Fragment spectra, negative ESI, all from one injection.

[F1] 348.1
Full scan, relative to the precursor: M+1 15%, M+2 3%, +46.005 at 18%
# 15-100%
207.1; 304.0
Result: Best ion formula, uncertain: C16H18N3O4S-. A better scan would help confirm this. Retention time: 23.5 min. Energy setting: 35.

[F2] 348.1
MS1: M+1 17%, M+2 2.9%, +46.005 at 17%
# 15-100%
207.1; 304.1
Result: Tentatively Ampicillin, CC1(C)SC2C(NC(=O)C(N)c3ccccc3)C(=O)N2C1C(=O)O or a related isomer (C16H19N3O4S, [M-H]-). A better scan would help confirm this. Estimated probability 0.54. Retention time: 23.5 min. Energy setting: 35.
Chance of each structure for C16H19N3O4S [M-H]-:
- Ampicillin, CC1(C)SC2C(NC(=O)C(N)c3ccccc3)C(=O)N2C1C(=O)O: 54%
- Penicillin T, CC1(C)SC2C(NC(=O)Cc3ccc(N)cc3)C(=O)N2C1C(=O)O: 3%
- none of these: 43%

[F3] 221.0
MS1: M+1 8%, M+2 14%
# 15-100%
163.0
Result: Composition C8H5Cl2O3-; not identified further. What was isolated is the M+2 isotope of that ion. Retention time: 23.6 min. Energy setting: 35.

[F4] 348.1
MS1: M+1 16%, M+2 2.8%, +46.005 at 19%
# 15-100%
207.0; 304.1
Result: Tentatively Ampicillin, CC1(C)SC2C(NC(=O)C(N)c3ccccc3)C(=O)N2C1C(=O)O or a related isomer (C16H19N3O4S, [M-H]-). A better scan would help confirm this. Estimated probability 0.54. Retention time: 23.6 min. Energy setting: 35.
Chance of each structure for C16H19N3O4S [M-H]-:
- Ampicillin, CC1(C)SC2C(NC(=O)C(N)c3ccccc3)C(=O)N2C1C(=O)O: 54%
- Penicillin T, CC1(C)SC2C(NC(=O)Cc3ccc(N)cc3)C(=O)N2C1C(=O)O: 3%
- none of these: 43%

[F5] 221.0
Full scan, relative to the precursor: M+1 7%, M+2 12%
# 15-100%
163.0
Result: Composition C8H5Cl2O3-; not identified further. What was isolated is the M+2 isotope of that ion. Retention time: 23.6 min. Energy setting: 35.

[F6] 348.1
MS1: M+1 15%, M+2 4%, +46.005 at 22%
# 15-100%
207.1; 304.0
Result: Tentatively Ampicillin, CC1(C)SC2C(NC(=O)C(N)c3ccccc3)C(=O)N2C1C(=O)O or a related isomer (C16H19N3O4S, [M-H]-). A better scan would help confirm this. Estimated probability 0.54. Retention time: 23.6 min. Energy setting: 35.
Chance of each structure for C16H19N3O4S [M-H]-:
- Ampicillin, CC1(C)SC2C(NC(=O)C(N)c3ccccc3)C(=O)N2C1C(=O)O: 54%
- Penicillin T, CC1(C)SC2C(NC(=O)Cc3ccc(N)cc3)C(=O)N2C1C(=O)O: 3%
- none of these: 43%

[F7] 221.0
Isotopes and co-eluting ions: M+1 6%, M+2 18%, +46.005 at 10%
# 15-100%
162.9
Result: Composition C8H5Cl2O3-; not identified further. What was isolated is the M+2 isotope of that ion. Retention time: 23.6 min. Energy setting: 35.

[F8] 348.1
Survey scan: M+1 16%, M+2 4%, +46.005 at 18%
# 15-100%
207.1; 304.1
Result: Tentatively Ampicillin, CC1(C)SC2C(NC(=O)C(N)c3ccccc3)C(=O)N2C1C(=O)O or a related isomer (C16H19N3O4S, [M-H]-). A better scan would help confirm this. Estimated probability 0.54. Retention time: 23.6 min. Energy setting: 35.
Chance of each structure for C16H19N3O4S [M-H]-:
- Ampicillin, CC1(C)SC2C(NC(=O)C(N)c3ccccc3)C(=O)N2C1C(=O)O: 54%
- Penicillin T, CC1(C)SC2C(NC(=O)Cc3ccc(N)cc3)C(=O)N2C1C(=O)O: 3%
- none of these: 43%

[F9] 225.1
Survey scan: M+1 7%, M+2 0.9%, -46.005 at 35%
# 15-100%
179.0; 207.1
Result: Best ion formula, uncertain: C7H13O8-. A better scan would help confirm this. Retention time: 23.6 min. Energy setting: 35.

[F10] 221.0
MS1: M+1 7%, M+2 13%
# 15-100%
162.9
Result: Composition C8H5Cl2O3-; not identified further. What was isolated is the M+2 isotope of that ion. Retention time: 23.6 min. Energy setting: 35.

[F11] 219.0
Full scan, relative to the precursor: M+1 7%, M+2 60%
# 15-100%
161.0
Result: Composition C8H5Cl2O3-; not identified further. A better scan would help confirm this. Retention time: 23.7 min. Energy setting: 35.

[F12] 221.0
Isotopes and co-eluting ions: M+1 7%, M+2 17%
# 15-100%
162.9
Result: Best ion formula, uncertain: C8H5Cl2O3-. What was isolated is the M+2 isotope of that ion. Retention time: 23.7 min. Energy setting: 35.

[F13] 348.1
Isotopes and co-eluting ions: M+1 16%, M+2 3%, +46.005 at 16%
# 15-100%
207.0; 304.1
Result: Tentatively Ampicillin, CC1(C)SC2C(NC(=O)C(N)c3ccccc3)C(=O)N2C1C(=O)O or a related isomer (C16H19N3O4S, [M-H]-). A better scan would help confirm this. Estimated probability 0.54. Retention time: 23.7 min. Energy setting: 35.
Chance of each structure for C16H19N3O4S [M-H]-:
- Ampicillin, CC1(C)SC2C(NC(=O)C(N)c3ccccc3)C(=O)N2C1C(=O)O: 54%
- Penicillin T, CC1(C)SC2C(NC(=O)Cc3ccc(N)cc3)C(=O)N2C1C(=O)O: 3%
- none of these: 43%

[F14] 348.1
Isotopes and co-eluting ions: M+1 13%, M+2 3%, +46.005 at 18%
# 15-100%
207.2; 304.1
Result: Best ion formula, uncertain: C16H18N3O4S-. A better scan would help confirm this. Retention time: 23.7 min. Energy setting: 35.

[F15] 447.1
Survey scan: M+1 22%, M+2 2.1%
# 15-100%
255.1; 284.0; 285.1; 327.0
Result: Tentatively Kaempferol-3-O-glucoside, O=c1c(OC2OC(CO)C(O)C(O)C2O)c(-c2ccc(O)cc2)oc2cc(O)cc(O)c12 or a related isomer (C21H20O11, [M-H]-). Class: Flavonoids. A better scan would help confirm this. Estimated probability 0.57. Retention time: 23.7 min. Energy setting: 35.
Chance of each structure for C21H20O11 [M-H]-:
- Cyanidin 3-Galactoside, [O-]c1cc(-c2[o+]c3cc(O)cc(O)c3cc2OC2OC(CO)C(O)C(O)C2O)ccc1O: 10%
- Kaempferol-3-O-glucoside, O=c1c(OC2OC(CO)C(O)C(O)C2O)c(-c2ccc(O)cc2)oc2cc(O)cc(O)c12: 5%
- Luteolin-7-glucoside, O=c1cc(-c2ccc(O)c(O)c2)oc2cc(OC3OC(CO)C(O)C(O)C3O)cc(O)c12: 3%
- none of these: 82%

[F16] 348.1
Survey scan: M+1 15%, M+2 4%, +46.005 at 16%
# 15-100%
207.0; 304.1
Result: Tentatively Ampicillin, CC1(C)SC2C(NC(=O)C(N)c3ccccc3)C(=O)N2C1C(=O)O or a related isomer (C16H19N3O4S, [M-H]-). A better scan would help confirm this. Estimated probability 0.54. Retention time: 23.7 min. Energy setting: 35.
Chance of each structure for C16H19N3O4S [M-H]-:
- Ampicillin, CC1(C)SC2C(NC(=O)C(N)c3ccccc3)C(=O)N2C1C(=O)O: 54%
- Penicillin T, CC1(C)SC2C(NC(=O)Cc3ccc(N)cc3)C(=O)N2C1C(=O)O: 3%
- none of these: 43%

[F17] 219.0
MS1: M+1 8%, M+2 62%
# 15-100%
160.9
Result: Best ion formula, uncertain: C8H5Cl2O3-. Retention time: 23.8 min. Energy setting: 35.

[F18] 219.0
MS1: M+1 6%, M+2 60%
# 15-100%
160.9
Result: Best ion formula, uncertain: C8H5Cl2O3-. A better scan would help confirm this. Retention time: 24.0 min. Energy setting: 35.

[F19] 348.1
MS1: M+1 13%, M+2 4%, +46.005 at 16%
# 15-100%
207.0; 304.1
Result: Tentatively Ampicillin, CC1(C)SC2C(NC(=O)C(N)c3ccccc3)C(=O)N2C1C(=O)O or a related isomer (C16H19N3O4S, [M-H]-). A better scan would help confirm this. Estimated probability 0.61. Retention time: 24.0 min. Energy setting: 35.
Chance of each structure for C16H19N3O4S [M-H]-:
- Ampicillin, CC1(C)SC2C(NC(=O)C(N)c3ccccc3)C(=O)N2C1C(=O)O: 26%
- Penicillin T, CC1(C)SC2C(NC(=O)Cc3ccc(N)cc3)C(=O)N2C1C(=O)O: 7%
- none of these: 67%

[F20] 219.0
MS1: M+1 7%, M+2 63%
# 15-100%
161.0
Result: Composition C8H5Cl2O3-; not identified further. A better scan would help confirm this. Retention time: 24.1 min. Energy setting: 35.

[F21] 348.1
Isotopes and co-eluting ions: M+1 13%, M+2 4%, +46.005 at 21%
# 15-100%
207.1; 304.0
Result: Tentatively Ampicillin, CC1(C)SC2C(NC(=O)C(N)c3ccccc3)C(=O)N2C1C(=O)O or a related isomer (C16H19N3O4S, [M-H]-). A better scan would help confirm this. Estimated probability 0.61. Retention time: 24.1 min. Energy setting: 35.
Chance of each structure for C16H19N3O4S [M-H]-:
- Ampicillin, CC1(C)SC2C(NC(=O)C(N)c3ccccc3)C(=O)N2C1C(=O)O: 26%
- Penicillin T, CC1(C)SC2C(NC(=O)Cc3ccc(N)cc3)C(=O)N2C1C(=O)O: 7%
- none of these: 67%

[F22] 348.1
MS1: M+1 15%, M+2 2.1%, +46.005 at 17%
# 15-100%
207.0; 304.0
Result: Tentatively Ampicillin, CC1(C)SC2C(NC(=O)C(N)c3ccccc3)C(=O)N2C1C(=O)O or a related isomer (C16H19N3O4S, [M-H]-). A better scan would help confirm this. Estimated probability 0.61. Retention time: 24.2 min. Energy setting: 35.
Chance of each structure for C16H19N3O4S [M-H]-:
- Ampicillin, CC1(C)SC2C(NC(=O)C(N)c3ccccc3)C(=O)N2C1C(=O)O: 26%
- Penicillin T, CC1(C)SC2C(NC(=O)Cc3ccc(N)cc3)C(=O)N2C1C(=O)O: 7%
- none of these: 67%

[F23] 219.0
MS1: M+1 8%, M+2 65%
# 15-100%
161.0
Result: Composition C8H5Cl2O3-; not identified further. A better scan would help confirm this. Retention time: 24.2 min. Energy setting: 35.

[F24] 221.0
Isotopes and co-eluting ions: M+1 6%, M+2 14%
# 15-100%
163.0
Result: Composition C8H5Cl2O3-; not identified further. What was isolated is the M+2 isotope of that ion. Retention time: 24.2 min. Energy setting: 35.

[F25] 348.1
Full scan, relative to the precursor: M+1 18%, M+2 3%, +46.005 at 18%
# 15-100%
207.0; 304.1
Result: Best ion formula, uncertain: C16H18N3O4S-. A better scan would help confirm this. Retention time: 24.2 min. Energy setting: 35.

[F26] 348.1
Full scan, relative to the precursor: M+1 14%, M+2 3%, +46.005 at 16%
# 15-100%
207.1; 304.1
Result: Best ion formula, uncertain: C16H18N3O4S-. A better scan would help confirm this. Retention time: 24.2 min. Energy setting: 35.

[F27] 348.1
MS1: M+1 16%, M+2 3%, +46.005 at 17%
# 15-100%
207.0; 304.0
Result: Tentatively Ampicillin, CC1(C)SC2C(NC(=O)C(N)c3ccccc3)C(=O)N2C1C(=O)O or a related isomer (C16H19N3O4S, [M-H]-). A better scan would help confirm this. Estimated probability 0.61. Retention time: 24.3 min. Energy setting: 35.
Chance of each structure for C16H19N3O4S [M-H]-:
- Ampicillin, CC1(C)SC2C(NC(=O)C(N)c3ccccc3)C(=O)N2C1C(=O)O: 26%
- Penicillin T, CC1(C)SC2C(NC(=O)Cc3ccc(N)cc3)C(=O)N2C1C(=O)O: 7%
- none of these: 67%

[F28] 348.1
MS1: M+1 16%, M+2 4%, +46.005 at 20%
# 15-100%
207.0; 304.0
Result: Tentatively Ampicillin, CC1(C)SC2C(NC(=O)C(N)c3ccccc3)C(=O)N2C1C(=O)O or a related isomer (C16H19N3O4S, [M-H]-). A better scan would help confirm this. Estimated probability 0.61. Retention time: 24.3 min. Energy setting: 35.
Chance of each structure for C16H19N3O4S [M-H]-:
- Ampicillin, CC1(C)SC2C(NC(=O)C(N)c3ccccc3)C(=O)N2C1C(=O)O: 26%
- Penicillin T, CC1(C)SC2C(NC(=O)Cc3ccc(N)cc3)C(=O)N2C1C(=O)O: 7%
- none of these: 67%

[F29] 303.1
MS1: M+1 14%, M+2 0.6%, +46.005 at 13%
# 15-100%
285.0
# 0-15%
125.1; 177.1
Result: Best ion formula, uncertain: C15H11O7-. A better scan would help confirm this. Retention time: 24.4 min. Energy setting: 35.

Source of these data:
Listed for the study as a whole: Jatropha curcas, blank sample
Mass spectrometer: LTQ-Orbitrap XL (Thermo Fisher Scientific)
This injection: organism: Jatropha curcas; dev stage: stage 1 (female flower-buds); isolate: KDRI2022_SE15_JC0001
Project: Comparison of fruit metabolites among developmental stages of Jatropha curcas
